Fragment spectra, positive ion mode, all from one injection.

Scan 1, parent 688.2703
main peaks	138.0911 [C8H12NO+] 166.0859 [C9H12NO2+] 167.0701 [C9H11O3+] 191.0693 [C9H9N3O2+•] 427.1476 [C19H25NO10+•] 469.1592 [C24H25N2O8+] 487.1700 [C24H27N2O9+] 505.1813 [C24H29N2O10+] 536.1991 [C25H32N2O11+•] 602.2121 [C32H32N3O9+ (CH10O4 lost)] 620.2241 [C32H34N3O10+ (CH8O3 lost)] 638.2382 [C32H36N3O11+ (CH6O2 lost)]
other peaks	53.9739 181.0493 [C9H9O4+] 196.1718 209.0804 [C11H13O4+] 319.0822 [C16H15O7+] 329.1130 [C17H17N2O5+] 343.1286 [C18H19N2O5+] 403.1482 [C17H25NO10+•] 409.1386 [C22H21N2O6+] 445.1577 455.1425 [C20H25NO11+•] 473.1544 [C23H25N2O9+] 476.1820 [C26H26N3O6+] 494.1920 [C26H28N3O7+] 568.2320 [C29H34N3O9+] 652.2471
Which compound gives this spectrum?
Ion formula probably C33H42N3O13+. This scan alone may not settle the call. RT = 283 s

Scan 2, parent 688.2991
main peaks	167.0697 [C9H11O3+] 181.0491 [C9H9O4+] 191.0698 [C11H11O3+] 209.0802 [C11H13O4+] 263.0906 [C14H15O5+] 417.1535 [C22H25O8+]
other peaks	69.9472 149.0587 163.0382 177.0539 [C10H9O3+] 181.0857 [C10H13O3+] 195.0649 [C10H11O4+] 207.0644 [C11H11O4+] 219.1012 [C13H15O3+] 233.0803 [C13H13O4+] 235.0959 [C13H15O4+] 249.1110 325.1059 [C19H17O5+] 339.1228 [C20H19O5+] 357.1331 [C20H21O6+] 367.1177 385.1289 [C21H21O7+] 399.1406 468.0651 501.2802 577.2030
Identity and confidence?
C35H46NO13+; most likely C35H42O13 as [M+NH4]+. No structure assigned. Class: Furanoid lignans. RT = 289 s

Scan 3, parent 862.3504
main peaks	181.0855 [C10H13O3+] 209.0803 [C11H13O4+] 221.0806 [C12H13O4+]
other peaks	89.0597 [C4H9O2+] 100.1392 104.0978 149.0594 [C9H9O2+] 153.0917 [C9H13O2+] 177.0543 [C10H9O3+] 205.0862 [C12H13O3+] 207.0648 [C11H11O4+] 207.1018 [C12H15O3+] 335.8380 579.0654 [C25H15N4O13+] 746.9981
What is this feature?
Ion formula probably C43H52N5O14+. This ion alone may not settle the call. RT = 293 s

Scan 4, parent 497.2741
main peaks	209.1169 [C12H17O3+] 289.0519 317.2104 [C20H29O3+] 335.2209 [C20H31O4+] 453.2094
other peaks	82.0434 85.0292 [C4H5O2+] 123.1169 230.2490 243.8145 245.0640 249.1460 299.2013 [C20H27O2+] 331.0816 411.2018 [C21H31O8+ (C5H10O lost)] 440.7824 497.2714 [C26H41O9+ precursor]
What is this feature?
Ion formula probably C26H41O9+. RT = 297 s

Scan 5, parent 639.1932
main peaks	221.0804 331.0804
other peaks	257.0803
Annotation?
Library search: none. Ranked ion formulas (unconfirmed): C29H35O16+ (95% of fragment height). If right, neutral C29H34O16, [M+H]+. If C29H35O16+: fragments: 331.0804 C17H15O7+, 257.0803 C15H13O4+, 221.0804 C12H13O4+. RT = 297 s

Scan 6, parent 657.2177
main peaks	177.0542 [C10H9O3+] 221.0804 [C12H13O4+] 257.0802 [C15H13O4+] 275.0908 [C15H15O5+]
other peaks	153.0544 190.0631 191.0697 193.0865 217.0489 245.0799 365.1244 [C18H21O8+]
What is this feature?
C33H37O14+; most likely C33H36O14 as [M+H]+. No structure assigned. RT = 296 s

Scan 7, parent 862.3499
main peaks	177.0547 [C10H9O3+] 181.0856 [C10H13O3+] 207.0652 [C11H11O4+] 209.0804 [C11H13O4+] 221.0808 [C12H13O4+]
other peaks	79.9895 93.0341 106.9244 121.0649 149.0593 [C9H9O2+] 151.0754 [C9H11O2+] 153.0912 [C9H13O2+] 203.2063 207.1014 [C12H15O3+] 210.0880 304.2605 696.1974
Annotation?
Ion formula probably C43H52N5O14+. This ion alone may not settle the call. RT = 290 s

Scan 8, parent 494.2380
main peaks	177.0541 [C10H9O3+] 181.0854 [C10H13O3+] 209.0804 [C11H13O4+] 332.0838
other peaks	93.0338 121.0650 125.0593 149.0597 [C9H9O2+] 153.0907 [C9H13O2+] 223.0970 331.0802
Best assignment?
C25H36NO9+; most likely C25H32O9 as [M+NH4]+. No structure assigned. This scan alone may not settle the call. RT = 277 s.
Possible structures for C25H32O9 [M+NH4]+ (probability): COc1cc(C(OC(C)=O)C(C)Oc2c(OC)cc(C=CCO)cc2OC)cc(OC)c1OC 11% | other 89%

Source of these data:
Sample origin: Phoenix dactylifera
Mass spectrometer: Orbitrap Fusion
Study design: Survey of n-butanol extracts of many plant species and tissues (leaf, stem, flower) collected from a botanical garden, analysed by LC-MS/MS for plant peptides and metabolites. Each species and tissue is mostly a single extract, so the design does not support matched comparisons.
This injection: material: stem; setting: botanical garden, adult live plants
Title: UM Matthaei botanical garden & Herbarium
